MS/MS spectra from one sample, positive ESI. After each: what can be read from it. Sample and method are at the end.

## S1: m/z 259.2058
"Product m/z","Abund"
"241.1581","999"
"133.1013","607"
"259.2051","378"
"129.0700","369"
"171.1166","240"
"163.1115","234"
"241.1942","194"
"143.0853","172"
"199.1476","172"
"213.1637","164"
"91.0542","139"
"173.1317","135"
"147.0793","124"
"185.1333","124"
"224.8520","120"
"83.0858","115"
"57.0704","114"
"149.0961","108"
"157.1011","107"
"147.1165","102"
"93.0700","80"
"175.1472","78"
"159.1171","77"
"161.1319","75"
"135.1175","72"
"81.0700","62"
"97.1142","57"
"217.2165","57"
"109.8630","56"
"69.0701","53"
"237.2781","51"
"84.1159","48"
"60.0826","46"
Mass differences fit C2H6O to 213.1637. The ion is C18H27O+. Retention time: 5.8 min.

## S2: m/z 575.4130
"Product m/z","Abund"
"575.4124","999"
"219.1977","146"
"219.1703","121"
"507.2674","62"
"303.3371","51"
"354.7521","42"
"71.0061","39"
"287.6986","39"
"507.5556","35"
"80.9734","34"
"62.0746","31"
The ion is C29H60NaO9+. This ion alone may not settle the call. Retention time: 6.1 min.

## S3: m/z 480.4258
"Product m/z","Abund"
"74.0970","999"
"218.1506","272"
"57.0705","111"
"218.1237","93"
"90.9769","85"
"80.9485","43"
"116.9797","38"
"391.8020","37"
Ion formula probably C26H58NO6+. This scan alone may not settle the call. Retention time: 5.9 min.

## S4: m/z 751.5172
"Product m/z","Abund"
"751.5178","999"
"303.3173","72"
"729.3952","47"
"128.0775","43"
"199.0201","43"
Ion formula probably C37H76NaO13+. This ion alone may not settle the call. Retention time: 6.0 min.

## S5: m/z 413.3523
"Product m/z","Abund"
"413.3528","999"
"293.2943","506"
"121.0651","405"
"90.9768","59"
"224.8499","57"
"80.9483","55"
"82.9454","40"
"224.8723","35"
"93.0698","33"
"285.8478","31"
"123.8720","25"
Ion C27H45N2O+, likely [M+H]+ of C27H44N2O; structure open. Retention time: 5.9 min.

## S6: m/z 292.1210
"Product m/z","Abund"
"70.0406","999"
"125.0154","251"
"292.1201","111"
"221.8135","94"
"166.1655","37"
Tentatively Uniconazole, CC(C)(C)C(O)C(=Cc1ccc(Cl)cc1)n1cncn1 (C15H18ClN3O, [M+H]+). Retention time: 9.0 min.
Ranked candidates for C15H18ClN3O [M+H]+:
Uniconazole, CC(C)(C)C(O)C(=Cc1ccc(Cl)cc1)n1cncn1 (68%)
something else (32%)

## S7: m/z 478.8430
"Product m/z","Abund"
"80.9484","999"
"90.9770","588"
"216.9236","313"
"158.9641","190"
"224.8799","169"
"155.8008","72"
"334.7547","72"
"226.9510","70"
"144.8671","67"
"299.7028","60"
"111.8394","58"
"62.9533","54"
Reads as inorganic or metal-containing ion. Retention time: 6.5 min.

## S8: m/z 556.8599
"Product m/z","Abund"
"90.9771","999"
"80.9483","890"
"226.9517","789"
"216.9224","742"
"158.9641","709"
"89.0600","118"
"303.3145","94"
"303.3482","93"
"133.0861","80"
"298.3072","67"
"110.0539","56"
Reads as inorganic or metal-containing ion. Retention time: 6.5 min.

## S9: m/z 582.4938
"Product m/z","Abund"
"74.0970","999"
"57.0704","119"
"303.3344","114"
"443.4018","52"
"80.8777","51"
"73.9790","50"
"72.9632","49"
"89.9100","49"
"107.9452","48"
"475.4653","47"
Small ions: 74.0970 C4H12N+, 57.0704 C4H9+. Retention time: 6.1 min.

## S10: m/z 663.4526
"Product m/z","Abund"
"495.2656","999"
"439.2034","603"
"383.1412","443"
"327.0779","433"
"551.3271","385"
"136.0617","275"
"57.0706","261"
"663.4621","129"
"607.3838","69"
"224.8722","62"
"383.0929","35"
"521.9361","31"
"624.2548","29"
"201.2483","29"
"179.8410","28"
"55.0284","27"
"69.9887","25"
Small ions: 136.0617 C5H6N5+. Commonly read as 136.0617 (protonated adenine), though other structures fit. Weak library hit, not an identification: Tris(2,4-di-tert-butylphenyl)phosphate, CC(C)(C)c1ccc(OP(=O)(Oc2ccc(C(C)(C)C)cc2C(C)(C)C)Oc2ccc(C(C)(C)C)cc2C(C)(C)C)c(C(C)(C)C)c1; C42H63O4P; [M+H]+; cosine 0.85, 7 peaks. Retention time: 7.6 min.

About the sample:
Sample origin: Escherichia coli
MS platform: Q Exactive HF
Preparation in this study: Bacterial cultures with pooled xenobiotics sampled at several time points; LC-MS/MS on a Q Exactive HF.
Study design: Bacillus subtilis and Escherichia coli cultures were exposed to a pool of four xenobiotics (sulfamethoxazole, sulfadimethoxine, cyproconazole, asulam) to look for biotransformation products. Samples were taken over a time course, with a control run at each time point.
Run details: time: time point 6; method: Q Exactive HF
Project: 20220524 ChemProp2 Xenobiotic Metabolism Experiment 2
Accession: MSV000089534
